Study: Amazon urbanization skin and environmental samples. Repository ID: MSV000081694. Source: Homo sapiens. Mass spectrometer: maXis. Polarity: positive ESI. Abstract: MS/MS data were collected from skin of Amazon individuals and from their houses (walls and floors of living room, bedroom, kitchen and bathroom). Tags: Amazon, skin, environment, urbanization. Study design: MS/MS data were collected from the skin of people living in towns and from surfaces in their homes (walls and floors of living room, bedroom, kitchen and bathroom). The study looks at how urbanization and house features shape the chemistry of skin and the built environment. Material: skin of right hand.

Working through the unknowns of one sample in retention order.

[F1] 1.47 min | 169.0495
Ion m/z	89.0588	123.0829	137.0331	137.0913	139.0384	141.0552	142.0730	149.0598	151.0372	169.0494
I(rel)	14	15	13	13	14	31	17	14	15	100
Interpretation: C8H9O4+; most likely C8H8O4 as [M+H]+. No structure assigned.

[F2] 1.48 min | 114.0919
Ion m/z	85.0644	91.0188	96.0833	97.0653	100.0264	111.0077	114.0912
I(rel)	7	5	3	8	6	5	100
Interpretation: Composition C6H12NO+; not identified further.

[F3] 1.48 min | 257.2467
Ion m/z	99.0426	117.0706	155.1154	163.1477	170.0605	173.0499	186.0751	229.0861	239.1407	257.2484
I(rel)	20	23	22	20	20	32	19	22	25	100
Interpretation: Tentative composition C16H33O2+. This scan alone may not settle the call. Some main peaks are unassigned, so the spectrum may be mixed.

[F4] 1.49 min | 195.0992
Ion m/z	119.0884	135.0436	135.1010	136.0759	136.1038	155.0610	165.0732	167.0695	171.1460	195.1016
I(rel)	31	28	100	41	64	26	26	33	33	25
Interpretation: Tentative composition C9H16NaO3+. Some main peaks are unassigned, so the spectrum may be mixed.

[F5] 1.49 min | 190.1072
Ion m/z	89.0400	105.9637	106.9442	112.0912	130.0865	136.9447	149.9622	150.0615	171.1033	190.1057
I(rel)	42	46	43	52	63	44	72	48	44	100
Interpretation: Mass differences fit C2H4O2 to 130.0865.

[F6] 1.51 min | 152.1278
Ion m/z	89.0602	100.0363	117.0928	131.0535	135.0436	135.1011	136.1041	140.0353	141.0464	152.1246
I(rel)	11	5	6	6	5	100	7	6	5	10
annotation	C4H9O2+ (loss of C2H9NO)	-	-	-	-	C6H15O3+ (loss of NH3)	-	-	-	-
Interpretation: C6H18NO3+; most likely C6H14O3 as [M+NH4]+. No structure assigned. (p = 0.77).
Chance of each structure for C6H14O3 [M+NH4]+: 1,1'-oxydi-2-propanol, CC(O)COCC(C)O (17%); poly(propylene glycol) macromolecule, CC(O)COC(C)CO (12%); 3-(3-hydroxypropoxy)propan-1-ol, OCCCOCCCO (7%); not listed (64%)

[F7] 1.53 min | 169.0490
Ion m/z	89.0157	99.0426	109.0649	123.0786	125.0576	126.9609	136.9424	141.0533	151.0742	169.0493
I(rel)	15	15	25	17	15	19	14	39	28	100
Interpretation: Tentative composition C8H9O4+. Some main peaks are unassigned, so the spectrum may be mixed.

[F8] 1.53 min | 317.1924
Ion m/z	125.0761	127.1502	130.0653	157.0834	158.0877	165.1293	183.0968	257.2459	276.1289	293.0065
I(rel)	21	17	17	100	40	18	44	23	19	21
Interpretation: Unknown.

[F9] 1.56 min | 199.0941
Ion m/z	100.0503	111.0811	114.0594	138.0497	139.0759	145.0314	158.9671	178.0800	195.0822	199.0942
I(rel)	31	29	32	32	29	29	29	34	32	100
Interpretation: Composition C8H16NaO4+; not identified further. This ion alone may not settle the call. Some main peaks are unassigned, so the spectrum may be mixed.

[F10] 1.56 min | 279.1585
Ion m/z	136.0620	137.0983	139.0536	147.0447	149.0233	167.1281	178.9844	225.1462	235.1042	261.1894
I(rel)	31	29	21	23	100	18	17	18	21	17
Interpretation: C16H23O4+; most likely C16H22O4 as [M+H]+. No structure assigned. Some main peaks are unassigned, so the spectrum may be mixed.

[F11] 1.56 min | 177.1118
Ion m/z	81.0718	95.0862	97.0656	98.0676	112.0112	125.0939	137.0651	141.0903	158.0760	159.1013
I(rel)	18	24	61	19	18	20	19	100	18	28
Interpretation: C8H17O4+; most likely C8H16O4 as [M+H]+. No structure assigned.

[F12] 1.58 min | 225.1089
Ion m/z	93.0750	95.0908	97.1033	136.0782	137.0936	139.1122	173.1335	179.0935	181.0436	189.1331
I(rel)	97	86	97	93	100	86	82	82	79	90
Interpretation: Mass differences fit HCl to 189.1331. Low-mass fragments fit 139.1122 C9H15O+.

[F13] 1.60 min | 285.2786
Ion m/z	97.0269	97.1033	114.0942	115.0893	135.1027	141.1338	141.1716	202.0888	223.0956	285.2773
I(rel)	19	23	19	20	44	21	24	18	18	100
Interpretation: Tentative composition C18H37O2+. Some main peaks are unassigned, so the spectrum may be mixed.

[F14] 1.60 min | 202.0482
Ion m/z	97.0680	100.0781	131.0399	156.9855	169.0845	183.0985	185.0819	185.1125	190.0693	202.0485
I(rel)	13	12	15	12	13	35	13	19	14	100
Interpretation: No annotation.

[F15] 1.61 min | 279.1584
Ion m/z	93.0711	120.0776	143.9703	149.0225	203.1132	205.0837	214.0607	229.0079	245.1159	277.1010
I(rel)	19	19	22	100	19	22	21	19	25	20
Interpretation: C16H23O4+; most likely C16H22O4 as [M+H]+. No structure assigned. Some main peaks are unassigned, so the spectrum may be mixed.

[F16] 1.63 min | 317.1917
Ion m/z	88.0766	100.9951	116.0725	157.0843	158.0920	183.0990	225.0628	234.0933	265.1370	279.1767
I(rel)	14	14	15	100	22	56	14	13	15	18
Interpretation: Low-mass fragments fit 88.0766 C4H10NO+.

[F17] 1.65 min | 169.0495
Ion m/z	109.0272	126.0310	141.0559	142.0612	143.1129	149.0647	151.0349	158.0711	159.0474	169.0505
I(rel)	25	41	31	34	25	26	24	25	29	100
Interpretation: Composition C8H9O4+; not identified further. Some main peaks are unassigned, so the spectrum may be mixed.

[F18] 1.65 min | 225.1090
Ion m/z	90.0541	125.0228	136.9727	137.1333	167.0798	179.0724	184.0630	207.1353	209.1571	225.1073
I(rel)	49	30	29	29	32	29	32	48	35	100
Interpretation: Low-mass fragments fit 90.0541 C3H8NO2+.

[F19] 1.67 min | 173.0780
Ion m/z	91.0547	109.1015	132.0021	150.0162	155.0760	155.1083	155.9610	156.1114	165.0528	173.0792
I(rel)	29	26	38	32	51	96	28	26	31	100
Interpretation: No annotation.

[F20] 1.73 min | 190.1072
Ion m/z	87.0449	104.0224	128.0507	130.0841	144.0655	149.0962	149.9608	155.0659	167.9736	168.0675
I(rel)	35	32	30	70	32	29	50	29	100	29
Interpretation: Composition C8H16NO4+; not identified further. Some main peaks are unassigned, so the spectrum may be mixed.

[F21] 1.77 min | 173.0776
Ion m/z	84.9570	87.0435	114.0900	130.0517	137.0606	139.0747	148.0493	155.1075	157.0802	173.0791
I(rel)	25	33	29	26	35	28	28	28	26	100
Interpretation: Possibly a dimer of the ion at 87.0435.

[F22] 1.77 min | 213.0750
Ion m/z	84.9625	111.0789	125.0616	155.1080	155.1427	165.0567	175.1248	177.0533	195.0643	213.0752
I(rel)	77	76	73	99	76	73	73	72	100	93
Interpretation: Tentative composition C10H13O5+. Some main peaks are unassigned, so the spectrum may be mixed.

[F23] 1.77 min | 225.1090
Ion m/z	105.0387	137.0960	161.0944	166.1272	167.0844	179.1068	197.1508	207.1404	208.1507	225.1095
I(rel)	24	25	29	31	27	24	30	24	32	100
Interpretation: Unknown.

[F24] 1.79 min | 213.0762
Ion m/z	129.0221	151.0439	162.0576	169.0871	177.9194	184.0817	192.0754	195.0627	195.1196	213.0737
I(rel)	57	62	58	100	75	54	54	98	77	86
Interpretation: Mass differences fit CO2 to 169.0871.

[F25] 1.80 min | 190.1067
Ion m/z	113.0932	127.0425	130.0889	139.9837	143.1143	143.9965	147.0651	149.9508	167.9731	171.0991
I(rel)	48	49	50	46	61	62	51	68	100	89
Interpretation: No confident match or formula.

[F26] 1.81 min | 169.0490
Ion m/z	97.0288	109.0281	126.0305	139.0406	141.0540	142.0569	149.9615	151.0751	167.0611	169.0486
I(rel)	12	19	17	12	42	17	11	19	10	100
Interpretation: Tentative composition C8H9O4+.

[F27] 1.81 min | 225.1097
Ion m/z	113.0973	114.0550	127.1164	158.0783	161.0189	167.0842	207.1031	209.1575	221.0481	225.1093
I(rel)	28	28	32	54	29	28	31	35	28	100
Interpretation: Tentative composition C10H18NaO4+. This spectrum alone may not be enough to confirm it. Some main peaks are unassigned, so the spectrum may be mixed.

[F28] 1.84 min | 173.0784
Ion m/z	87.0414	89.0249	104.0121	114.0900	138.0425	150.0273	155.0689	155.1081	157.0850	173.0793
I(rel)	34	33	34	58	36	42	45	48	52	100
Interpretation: Possibly a dimer of the ion at 87.0414. Mass differences fit H2O to 155.0689.

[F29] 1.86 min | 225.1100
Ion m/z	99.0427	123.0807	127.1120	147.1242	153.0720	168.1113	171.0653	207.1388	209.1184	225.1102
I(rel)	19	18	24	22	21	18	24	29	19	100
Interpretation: Low-mass fragments fit 147.1242 C5H15N4O+.

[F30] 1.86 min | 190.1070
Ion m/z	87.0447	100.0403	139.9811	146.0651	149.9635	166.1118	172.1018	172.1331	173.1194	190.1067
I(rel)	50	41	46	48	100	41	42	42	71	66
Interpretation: Tentative composition C8H16NO4+. Some main peaks are unassigned, so the spectrum may be mixed.

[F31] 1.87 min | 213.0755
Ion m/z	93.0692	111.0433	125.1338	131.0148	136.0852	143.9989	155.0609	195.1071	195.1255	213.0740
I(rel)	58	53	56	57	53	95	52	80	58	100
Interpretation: Tentative composition C10H13O5+. This scan alone may not settle the call. Some main peaks are unassigned, so the spectrum may be mixed.

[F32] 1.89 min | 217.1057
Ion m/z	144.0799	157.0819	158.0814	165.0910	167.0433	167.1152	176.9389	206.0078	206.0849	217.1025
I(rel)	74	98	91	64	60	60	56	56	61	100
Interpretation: Unknown.

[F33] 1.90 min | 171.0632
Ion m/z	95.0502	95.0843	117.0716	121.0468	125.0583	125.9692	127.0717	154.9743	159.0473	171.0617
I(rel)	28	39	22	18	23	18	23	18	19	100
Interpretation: Tentative composition C6H12NaO4+.

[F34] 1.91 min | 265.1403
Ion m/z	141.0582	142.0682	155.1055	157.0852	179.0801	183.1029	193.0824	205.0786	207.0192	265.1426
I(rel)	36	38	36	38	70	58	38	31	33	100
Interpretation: Unknown.
